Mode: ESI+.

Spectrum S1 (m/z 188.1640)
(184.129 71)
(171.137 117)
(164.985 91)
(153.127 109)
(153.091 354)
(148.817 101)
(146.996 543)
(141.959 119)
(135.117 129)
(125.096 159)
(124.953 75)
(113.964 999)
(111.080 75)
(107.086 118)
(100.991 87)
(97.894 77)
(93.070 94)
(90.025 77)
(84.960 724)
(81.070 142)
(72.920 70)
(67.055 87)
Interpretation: Likely formula C10H18O2 ([M+NH4]+, ion C10H22NO2+). Much of the strong signal is not assigned to this ion. Eluted at 3.2 min.

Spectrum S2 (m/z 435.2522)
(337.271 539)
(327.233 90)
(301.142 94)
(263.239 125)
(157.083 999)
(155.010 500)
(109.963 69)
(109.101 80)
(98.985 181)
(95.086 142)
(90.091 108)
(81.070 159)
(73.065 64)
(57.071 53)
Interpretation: Ion formula probably C21H40O7P+. Another ion of the same compound would help confirm this. Eluted at 9.3 min.
Peak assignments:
  57.071 = C4H9+
  73.065 = C4H9O+
  81.070 = C6H9+
  95.086 = C7H11+
  98.985 = H4O4P+
  109.101 = C8H13+
  155.010 = C3H8O5P+
  263.239 = C18H31O+ (C3H9O6P lost)
  301.142 = C11H26O7P+ (C10H14 lost)
  337.271 = C21H37O3+ (H3PO4 lost)

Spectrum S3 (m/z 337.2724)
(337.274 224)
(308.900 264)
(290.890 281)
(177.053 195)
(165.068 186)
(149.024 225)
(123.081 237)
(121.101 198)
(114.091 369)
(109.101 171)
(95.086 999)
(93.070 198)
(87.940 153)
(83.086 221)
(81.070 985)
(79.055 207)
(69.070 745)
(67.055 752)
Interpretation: Likely the lipid MG 18:2 (C21H38O4, [M+H-H2O]+). Eluted at 8.2 min.
Peak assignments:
  67.055 = C5H7+
  69.070 = C5H9+
  79.055 = C6H7+
  81.070 = C6H9+
  83.086 = C6H11+
  93.070 = C7H9+
  95.086 = C7H11+
  109.101 = C8H13+
  121.101 = C9H13+
  123.081 = C8H11O+
  337.274 = C21H37O3+ precursor

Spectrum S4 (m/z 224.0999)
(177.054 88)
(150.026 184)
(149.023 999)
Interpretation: [M+H]+ of C12H14O4; best candidate, uncertain: Diethyl phthalate, CCOC(=O)c1ccccc1C(=O)OCC. The selected precursor is its M+1 isotope peak. Eluted at 1.3 min.

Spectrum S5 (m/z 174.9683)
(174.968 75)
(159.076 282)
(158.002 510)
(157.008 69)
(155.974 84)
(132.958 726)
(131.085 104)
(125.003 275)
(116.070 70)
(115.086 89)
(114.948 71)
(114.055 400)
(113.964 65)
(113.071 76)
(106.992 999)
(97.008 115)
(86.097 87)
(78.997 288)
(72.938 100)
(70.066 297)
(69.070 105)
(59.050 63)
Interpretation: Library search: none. No formula scored well. Neutral losses: C2H2O to 132.958. Eluted at 1.6 min.

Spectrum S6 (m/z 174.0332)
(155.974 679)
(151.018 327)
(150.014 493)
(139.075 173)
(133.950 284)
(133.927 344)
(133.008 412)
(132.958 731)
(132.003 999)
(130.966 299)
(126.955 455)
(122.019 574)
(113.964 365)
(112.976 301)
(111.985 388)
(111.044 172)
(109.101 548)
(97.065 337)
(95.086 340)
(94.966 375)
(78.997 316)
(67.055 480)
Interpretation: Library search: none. No formula scored well. By mass alone: 67.055 C5H7+. Eluted at 14.8 min.

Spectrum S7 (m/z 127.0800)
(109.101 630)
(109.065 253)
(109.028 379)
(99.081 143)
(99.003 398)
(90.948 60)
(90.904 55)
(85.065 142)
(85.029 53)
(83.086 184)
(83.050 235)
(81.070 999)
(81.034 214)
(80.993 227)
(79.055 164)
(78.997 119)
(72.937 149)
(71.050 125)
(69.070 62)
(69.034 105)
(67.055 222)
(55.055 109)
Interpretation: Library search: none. No formula scored well. Eluted at 2.2 min.

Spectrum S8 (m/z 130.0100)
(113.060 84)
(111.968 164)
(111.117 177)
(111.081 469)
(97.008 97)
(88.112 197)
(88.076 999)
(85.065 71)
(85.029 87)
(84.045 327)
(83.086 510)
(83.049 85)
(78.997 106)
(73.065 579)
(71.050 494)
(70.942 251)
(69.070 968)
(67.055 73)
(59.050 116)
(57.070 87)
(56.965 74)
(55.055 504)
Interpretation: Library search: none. No formula scored well. By mass alone: 85.029 C4H5O2+. Eluted at 2.4 min.

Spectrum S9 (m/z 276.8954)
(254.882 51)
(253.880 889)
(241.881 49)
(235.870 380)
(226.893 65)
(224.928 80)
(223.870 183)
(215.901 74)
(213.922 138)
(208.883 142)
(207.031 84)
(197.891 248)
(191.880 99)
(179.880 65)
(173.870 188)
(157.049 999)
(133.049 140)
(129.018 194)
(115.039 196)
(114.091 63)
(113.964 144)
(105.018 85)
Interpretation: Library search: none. No formula scored well. Eluted at 14.4 min.

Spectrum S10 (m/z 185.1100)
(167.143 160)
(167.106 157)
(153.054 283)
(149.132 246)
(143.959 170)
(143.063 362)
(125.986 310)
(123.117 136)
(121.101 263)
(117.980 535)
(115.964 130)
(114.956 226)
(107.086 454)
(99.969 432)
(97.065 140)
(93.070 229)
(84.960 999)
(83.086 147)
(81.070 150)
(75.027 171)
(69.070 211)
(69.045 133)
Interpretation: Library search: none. No formula scored well. Neutral losses: C3H6 to 143.063. By mass alone: 149.132 C11H17+, 123.117 C9H15+, 121.101 C9H13+, 107.086 C8H11+, 93.070 C7H9+, 83.086 C6H11+, 81.070 C6H9+, 69.070 C5H9+, 69.045 C3H5N2+. Eluted at 4.4 min.

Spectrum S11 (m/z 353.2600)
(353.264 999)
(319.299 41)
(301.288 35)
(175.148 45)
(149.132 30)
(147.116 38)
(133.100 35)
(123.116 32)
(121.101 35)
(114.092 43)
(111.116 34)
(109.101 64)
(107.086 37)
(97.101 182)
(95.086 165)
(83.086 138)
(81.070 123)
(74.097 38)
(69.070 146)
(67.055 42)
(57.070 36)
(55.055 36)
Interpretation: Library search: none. Candidate ion formulas, none certain: C23H33N2O+ 0.09. By mass alone: 149.132 C11H17+, 147.116 C11H15+, 121.101 C9H13+, 111.116 C8H15+, 109.101 C8H13+, 107.086 C8H11+, 97.101 C7H13+, 95.086 C7H11+, 83.086 C6H11+, 81.070 C6H9+, 74.097 C4H12N+, 69.070 C5H9+, 67.055 C5H7+, 57.070 C4H9+, 55.055 C4H7+. Eluted at 11.6 min.

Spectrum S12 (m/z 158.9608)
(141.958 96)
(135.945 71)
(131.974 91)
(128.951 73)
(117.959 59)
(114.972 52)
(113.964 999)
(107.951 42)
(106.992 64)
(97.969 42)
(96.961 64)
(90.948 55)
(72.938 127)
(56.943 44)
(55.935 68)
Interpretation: Likely inorganic or metal-containing ion. Eluted at 15.0 min.

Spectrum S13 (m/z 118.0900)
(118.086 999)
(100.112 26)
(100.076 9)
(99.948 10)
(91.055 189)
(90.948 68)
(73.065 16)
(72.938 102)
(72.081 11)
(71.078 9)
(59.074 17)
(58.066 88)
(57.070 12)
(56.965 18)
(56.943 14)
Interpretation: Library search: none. No formula scored well. Eluted at 5.5 min.

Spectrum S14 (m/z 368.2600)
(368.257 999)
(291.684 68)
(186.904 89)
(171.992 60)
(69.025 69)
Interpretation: Ion formula probably C24H34NO2+. A better scan would help confirm this. Eluted at 11.3 min.

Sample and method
The study covers: Bacteria, Fungi
Acquired on: Q Exactive Plus
Study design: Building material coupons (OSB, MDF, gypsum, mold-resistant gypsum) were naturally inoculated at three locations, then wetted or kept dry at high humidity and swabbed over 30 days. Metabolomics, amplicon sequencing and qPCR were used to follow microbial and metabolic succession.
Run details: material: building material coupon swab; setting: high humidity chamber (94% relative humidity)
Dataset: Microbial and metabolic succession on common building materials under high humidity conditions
